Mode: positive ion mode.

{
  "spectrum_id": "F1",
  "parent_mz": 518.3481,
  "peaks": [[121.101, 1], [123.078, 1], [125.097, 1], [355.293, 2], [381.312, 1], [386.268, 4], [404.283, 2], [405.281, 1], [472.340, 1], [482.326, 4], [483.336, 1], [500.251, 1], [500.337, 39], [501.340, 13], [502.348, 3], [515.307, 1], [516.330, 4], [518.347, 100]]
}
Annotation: Ion formula probably C30H48NO6+. This scan alone may not settle the call. Observed at 5.2 min.

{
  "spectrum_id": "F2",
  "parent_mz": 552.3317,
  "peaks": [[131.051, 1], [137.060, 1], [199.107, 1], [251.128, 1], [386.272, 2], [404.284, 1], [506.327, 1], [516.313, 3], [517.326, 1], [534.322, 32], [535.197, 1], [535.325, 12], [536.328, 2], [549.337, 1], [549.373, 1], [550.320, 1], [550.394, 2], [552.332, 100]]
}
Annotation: Ion formula probably C33H46NO6+. Confidence 0.82. Observed at 5.2 min.
Annotated peaks: 386.272 = C24H36NO3+; 404.284 = C24H38NO4+; 516.313 = C33H42NO4+; 534.322 = C33H44NO5+; 552.332 = C33H46NO6+ (precursor)

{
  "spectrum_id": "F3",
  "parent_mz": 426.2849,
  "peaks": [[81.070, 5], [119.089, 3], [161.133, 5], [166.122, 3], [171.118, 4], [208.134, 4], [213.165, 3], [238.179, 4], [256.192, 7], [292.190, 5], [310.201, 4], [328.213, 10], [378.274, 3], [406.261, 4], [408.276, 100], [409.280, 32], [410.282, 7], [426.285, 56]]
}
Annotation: The ion is C23H40NO6+. This scan alone may not settle the call. Confidence 0.93. Observed at 5.2 min.
Annotated peaks: 81.070 = C6H9+; 161.133 = C12H17+; 256.192 = C14H26NO3+; 328.213 = C17H30NO5+; 408.276 = C23H38NO5+; 426.285 = C23H40NO6+ (precursor)
Candidates for C23H39NO6 [M+H]+, with the chance of each: 11% Prostaglandin E2 serinol amide, CCCCCC(O)C=CC1C(O)CC(=O)C1CC=CCCCC(=O)NC(CO)CO; 89% none of these

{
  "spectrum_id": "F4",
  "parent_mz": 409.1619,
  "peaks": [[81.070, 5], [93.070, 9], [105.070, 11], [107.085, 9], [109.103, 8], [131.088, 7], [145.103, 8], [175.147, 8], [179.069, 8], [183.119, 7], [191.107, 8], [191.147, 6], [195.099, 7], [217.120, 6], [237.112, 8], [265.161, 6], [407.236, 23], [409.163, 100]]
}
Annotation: The ion is C22H26NaO6+. Another ion of the same compound would help confirm this. Observed at 5.3 min.

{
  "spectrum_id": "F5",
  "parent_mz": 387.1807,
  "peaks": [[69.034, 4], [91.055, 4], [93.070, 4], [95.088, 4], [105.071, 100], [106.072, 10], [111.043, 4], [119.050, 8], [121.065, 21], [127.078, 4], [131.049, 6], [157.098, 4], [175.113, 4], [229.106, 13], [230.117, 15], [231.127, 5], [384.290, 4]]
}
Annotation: C22H27O6+; most likely C22H26O6 as [M+H]+. No structure assigned. Confidence 0.89. Observed at 5.3 min.
Annotated peaks: 69.034 = C4H5O+; 93.070 = C7H9+; 105.071 = C8H9+; 119.050 = C8H7O+; 121.065 = C8H9O+; 131.049 = C9H7O+
Candidates for C22H26O6 [M+H]+, with the chance of each: 51% Cc1ccc(C2OC3COC(c4ccc(C)cc4)OC3C(C(O)CO)O2)cc1; 5% Cc1ccc(C2OCC(C3OC(c4ccc(C)cc4)OC3C(O)CO)O2)cc1; 4% Cc1ccc(C2OCC(C(O)C(O)C3COC(c4ccc(C)cc4)O3)O2)cc1; 40% none of these

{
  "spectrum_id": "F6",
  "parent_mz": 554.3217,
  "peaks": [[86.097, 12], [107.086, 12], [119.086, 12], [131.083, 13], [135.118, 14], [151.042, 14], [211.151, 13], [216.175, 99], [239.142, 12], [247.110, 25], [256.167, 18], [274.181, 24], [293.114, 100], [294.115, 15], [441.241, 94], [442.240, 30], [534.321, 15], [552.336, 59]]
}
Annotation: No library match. No formula scored well. Low-mass fragments fit 135.118 C10H15+, 119.086 C9H11+, 107.086 C8H11+, 86.097 C5H12N+. Observed at 5.3 min.

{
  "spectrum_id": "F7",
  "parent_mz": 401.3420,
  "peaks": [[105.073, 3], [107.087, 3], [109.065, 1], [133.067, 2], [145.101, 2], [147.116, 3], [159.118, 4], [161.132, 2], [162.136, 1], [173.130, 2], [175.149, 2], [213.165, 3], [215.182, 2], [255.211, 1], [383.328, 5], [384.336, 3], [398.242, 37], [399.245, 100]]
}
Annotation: Ion formula probably C27H45O2+. Some main peaks are unassigned, so the spectrum may be mixed. Observed at 5.5 min.

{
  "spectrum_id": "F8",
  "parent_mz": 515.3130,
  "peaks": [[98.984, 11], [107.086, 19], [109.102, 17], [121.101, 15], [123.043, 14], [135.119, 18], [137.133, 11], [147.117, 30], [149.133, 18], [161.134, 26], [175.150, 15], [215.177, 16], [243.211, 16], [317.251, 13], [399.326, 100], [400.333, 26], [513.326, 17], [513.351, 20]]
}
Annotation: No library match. No formula scored well. Low-mass fragments fit 161.134 C12H17+, 149.133 C11H17+, 147.117 C11H15+, 137.133 C10H17+, 109.102 C8H13+, 107.086 C8H11+. Observed at 5.6 min.

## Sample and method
Source: Ceratotherium simum simum
Acquired on: maXis
Preparation in this study: Serum extracted with methanol; C18 reversed-phase UHPLC on Bruker maXis Q-TOF, positive mode LC-MS/MS.
Run details: extract: methanol; material: serum
Title: SD Zoo - Rhino serum - 2020
